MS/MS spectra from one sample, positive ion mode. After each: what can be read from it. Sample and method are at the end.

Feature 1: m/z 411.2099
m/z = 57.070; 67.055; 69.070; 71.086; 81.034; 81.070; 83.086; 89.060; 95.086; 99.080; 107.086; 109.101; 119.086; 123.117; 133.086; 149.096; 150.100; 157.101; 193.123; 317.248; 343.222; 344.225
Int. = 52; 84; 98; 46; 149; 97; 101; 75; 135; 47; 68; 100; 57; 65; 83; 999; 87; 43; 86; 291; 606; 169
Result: Small ions: 149.096 C10H13O+, 133.086 C6H13O3+, 123.117 C9H15+, 119.086 C9H11+, 109.101 C8H13+, 107.086 C8H11+, 95.086 C7H11+, 89.060 C4H9O2+, 83.086 C6H11+, 81.070 C6H9+, 81.034 C5H5O+, 69.070 C5H9+, 67.055 C5H7+, 57.070 C4H9+. No confident formula. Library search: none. RT = 5.7 min

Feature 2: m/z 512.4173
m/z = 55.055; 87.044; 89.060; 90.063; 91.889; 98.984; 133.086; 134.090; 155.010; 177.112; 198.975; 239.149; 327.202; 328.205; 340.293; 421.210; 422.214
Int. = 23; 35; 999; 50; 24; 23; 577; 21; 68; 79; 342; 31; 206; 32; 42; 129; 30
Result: Ion C26H58NO8+, likely [M+NH4]+ of C26H54O8; structure open. Class: Organooxygen compounds. This scan alone may not settle the call. RT = 6.0 min.
Peak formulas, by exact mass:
  89.060 = C4H9O2+
  133.086 = C6H13O3+
  177.112 = C8H17O4+
  327.202 = C14H31O8+ (C12H27N lost)
Chance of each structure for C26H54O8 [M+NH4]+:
  Dodecylheptaglycol, CCCCCCCCCCCCOCCOCCOCCOCCOCCOCCOCCO: 0.27
  CCCCCCCCCCC(C)OCCOCCOCCOCCOCCOCCOCCO (in silico): 0.04
  something else: 0.69

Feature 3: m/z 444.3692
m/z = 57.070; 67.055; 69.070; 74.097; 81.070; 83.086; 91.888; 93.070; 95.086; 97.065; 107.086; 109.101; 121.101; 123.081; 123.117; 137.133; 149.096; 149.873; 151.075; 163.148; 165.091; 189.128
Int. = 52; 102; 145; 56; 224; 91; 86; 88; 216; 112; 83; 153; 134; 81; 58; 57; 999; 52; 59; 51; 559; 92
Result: Tentative formulas, best first: C25H50NO5+ (96% of fragment height). Assuming C25H50NO5+: fragments: 189.128 C13H17O+, 165.091 C10H13O2+, 163.148 C12H19+, 151.075 C9H11O2+, 149.096 C10H13O+, 137.133 C10H17+, 123.117 C9H15+, 123.081 C8H11O+, 121.101 C9H13+, 109.101 C8H13+, 107.086 C8H11+, 97.065 C6H9O+, 95.086 C7H11+, 93.070 C7H9+, 83.086 C6H11+, 81.070 C6H9+, 69.070 C5H9+, 67.055 C5H7+, 57.070 C4H9+. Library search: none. RT = 5.7 min

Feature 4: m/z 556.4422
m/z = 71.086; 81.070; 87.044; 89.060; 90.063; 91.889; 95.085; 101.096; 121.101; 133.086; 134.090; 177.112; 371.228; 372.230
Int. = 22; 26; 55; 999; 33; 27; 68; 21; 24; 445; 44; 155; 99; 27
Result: [M+NH4]+ of C28H58O9; probably Octaethylene glycol monododecyl ether, CCCCCCCCCCCCOCCOCCOCCOCCOCCOCCOCCOCCO or a near isomer. Class: Organooxygen compounds. RT = 5.9 min.
Peak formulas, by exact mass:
  87.044 = C4H7O2+
  89.060 = C4H9O2+
  95.085 = C7H11+
  133.086 = C6H13O3+
  177.112 = C8H17O4+
  371.228 = C16H35O9+ (C12H27N lost)
Chance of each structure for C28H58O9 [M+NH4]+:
  Octaethylene glycol monododecyl ether, CCCCCCCCCCCCOCCOCCOCCOCCOCCOCCOCCOCCO: 0.72
  something else: 0.28

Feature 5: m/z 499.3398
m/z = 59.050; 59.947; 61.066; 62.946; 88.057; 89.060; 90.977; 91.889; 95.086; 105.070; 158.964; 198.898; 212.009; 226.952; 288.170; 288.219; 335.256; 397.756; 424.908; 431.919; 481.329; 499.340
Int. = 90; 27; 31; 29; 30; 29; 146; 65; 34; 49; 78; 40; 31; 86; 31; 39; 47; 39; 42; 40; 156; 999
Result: Composition C29H48NaO5+; not identified further. This scan alone may not settle the call. RT = 5.9 min

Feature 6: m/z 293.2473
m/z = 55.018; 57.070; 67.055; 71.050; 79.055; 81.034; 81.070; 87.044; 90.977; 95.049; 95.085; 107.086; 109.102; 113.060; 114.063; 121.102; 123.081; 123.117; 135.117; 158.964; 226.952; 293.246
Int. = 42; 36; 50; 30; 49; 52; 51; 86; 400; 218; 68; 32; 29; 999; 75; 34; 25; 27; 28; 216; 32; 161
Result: Tentative composition C19H33O2+. RT = 5.9 min.
Peak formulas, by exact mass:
  55.018 = C3H3O+
  67.055 = C5H7+
  79.055 = C6H7+
  81.034 = C5H5O+
  81.070 = C6H9+
  87.044 = C4H7O2+
  95.049 = C6H7O+ (C13H26O lost)
  95.085 = C7H11+ (C12H22O2 lost)
  113.060 = C6H9O2+ (C13H24 lost)
  293.246 = C19H33O2+ (precursor)

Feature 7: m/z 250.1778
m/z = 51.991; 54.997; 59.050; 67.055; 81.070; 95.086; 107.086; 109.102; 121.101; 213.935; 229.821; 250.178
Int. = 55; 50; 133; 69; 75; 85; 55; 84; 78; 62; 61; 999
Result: Ion C13H25NNaO2+, likely [M+Na]+ of C13H25NO2; structure open. This ion alone may not settle the call. RT = 5.7 min.
Peak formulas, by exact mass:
  59.050 = C3H7O+ (C10H18NNaO lost)
  67.055 = C5H7+ (C8H18NNaO2 lost)
  81.070 = C6H9+ (C7H16NNaO2 lost)
  95.086 = C7H11+ (C6H14NNaO2 lost)
  107.086 = C8H11+ (C5H14NNaO2 lost)
  109.102 = C8H13+ (C5H12NNaO2 lost)
  121.101 = C9H13+ (C4H12NNaO2 lost)
  250.178 = C13H25NNaO2+ (precursor)

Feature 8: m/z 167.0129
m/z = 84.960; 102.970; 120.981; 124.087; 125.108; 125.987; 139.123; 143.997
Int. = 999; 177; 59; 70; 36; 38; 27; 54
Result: Reads as inorganic or metal-containing ion. RT = 5.8 min

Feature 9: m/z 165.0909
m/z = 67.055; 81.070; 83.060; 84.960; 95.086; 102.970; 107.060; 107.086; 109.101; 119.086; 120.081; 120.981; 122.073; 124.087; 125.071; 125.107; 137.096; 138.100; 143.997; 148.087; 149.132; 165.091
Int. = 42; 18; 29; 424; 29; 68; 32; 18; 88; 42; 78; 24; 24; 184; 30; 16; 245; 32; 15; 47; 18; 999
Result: Neutral losses: CO to 137.096. Small ions: 148.087 C8H10N3+, 137.096 C9H13O+, 125.071 C6H9N2O+, 124.087 C6H10N3+, 120.081 C8H10N+, 119.086 C9H11+, 109.101 C8H13+, 107.060 C6H7N2+, 95.086 C7H11+, 67.055 C5H7+. No confident formula. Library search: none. RT = 6.0 min

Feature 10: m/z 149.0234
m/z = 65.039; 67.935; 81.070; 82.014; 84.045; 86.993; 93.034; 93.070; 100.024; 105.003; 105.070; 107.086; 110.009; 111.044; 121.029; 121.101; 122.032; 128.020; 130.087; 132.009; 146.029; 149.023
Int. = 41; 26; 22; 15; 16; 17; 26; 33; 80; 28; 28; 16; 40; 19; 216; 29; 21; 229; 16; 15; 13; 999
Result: Composition C8H5O3+; not identified further. This scan alone may not settle the call. RT = 5.7 min

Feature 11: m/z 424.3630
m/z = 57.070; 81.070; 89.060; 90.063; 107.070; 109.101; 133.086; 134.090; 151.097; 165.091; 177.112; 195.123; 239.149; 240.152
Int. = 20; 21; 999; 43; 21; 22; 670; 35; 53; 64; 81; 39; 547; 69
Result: [M+NH4]+ of C22H46O6; probably Laureth-5, CCCCCCCCCCCCOCCOCCOCCOCCOCCO or a near isomer. Class: Organooxygen compounds. RT = 6.0 min.
Peak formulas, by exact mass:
  151.097 = C6H15O4+
  165.091 = C10H13O2+
  239.149 = C10H23O6+ (C12H27N lost)
Chance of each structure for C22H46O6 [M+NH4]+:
  Laureth-5, CCCCCCCCCCCCOCCOCCOCCOCCOCCO: 0.49
  CCCCCCCCCCC(C)OCCOCCOCCOCCOCCO: 0.17
  CCCCCCCCCC(CC)OCCOCCOCCOCCOCCO: 0.09
  CCCCCCCC(CCCC)OCCOCCOCCOCCOCCO: 0.04
  something else: 0.21

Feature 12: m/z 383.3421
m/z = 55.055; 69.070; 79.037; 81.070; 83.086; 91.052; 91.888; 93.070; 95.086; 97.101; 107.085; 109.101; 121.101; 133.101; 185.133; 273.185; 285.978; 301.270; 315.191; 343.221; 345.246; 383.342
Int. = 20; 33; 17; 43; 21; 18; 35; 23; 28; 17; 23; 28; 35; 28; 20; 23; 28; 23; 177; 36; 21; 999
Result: Small ions: 133.101 C10H13+, 121.101 C9H13+, 109.101 C8H13+, 107.085 C8H11+, 97.101 C7H13+, 95.086 C7H11+, 93.070 C7H9+, 83.086 C6H11+, 81.070 C6H9+, 69.070 C5H9+, 55.055 C4H7+. No confident formula. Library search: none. RT = 5.7 min

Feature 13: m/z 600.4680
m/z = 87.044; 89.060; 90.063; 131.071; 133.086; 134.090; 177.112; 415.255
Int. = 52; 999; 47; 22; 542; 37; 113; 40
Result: [M+NH4]+ of C30H62O10; probably Polidocanol, CCCCCCCCCCCCOCCOCCOCCOCCOCCOCCOCCOCCOCCO or a near isomer. Class: Organooxygen compounds. RT = 5.9 min.
Peak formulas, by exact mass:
  87.044 = C4H7O2+
  89.060 = C4H9O2+
  133.086 = C6H13O3+
  177.112 = C8H17O4+
Chance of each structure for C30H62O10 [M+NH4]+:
  Polidocanol, CCCCCCCCCCCCOCCOCCOCCOCCOCCOCCOCCOCCOCCO: 0.84
  something else: 0.16

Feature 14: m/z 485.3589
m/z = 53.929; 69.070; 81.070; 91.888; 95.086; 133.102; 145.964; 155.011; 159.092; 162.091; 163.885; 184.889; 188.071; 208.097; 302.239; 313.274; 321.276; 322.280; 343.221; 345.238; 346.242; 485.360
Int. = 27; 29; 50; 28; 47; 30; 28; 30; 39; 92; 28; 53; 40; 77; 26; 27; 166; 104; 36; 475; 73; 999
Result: Tentative composition C29H50NaO4+. This ion alone may not settle the call. RT = 6.0 min

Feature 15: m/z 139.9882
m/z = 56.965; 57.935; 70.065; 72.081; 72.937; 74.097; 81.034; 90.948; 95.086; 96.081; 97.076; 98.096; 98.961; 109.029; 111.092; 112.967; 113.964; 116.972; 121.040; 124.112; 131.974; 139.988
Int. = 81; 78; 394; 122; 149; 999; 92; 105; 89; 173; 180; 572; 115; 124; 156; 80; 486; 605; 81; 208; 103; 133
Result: Reads as inorganic or metal-containing ion. This scan alone may not settle the call. RT = 5.7 min

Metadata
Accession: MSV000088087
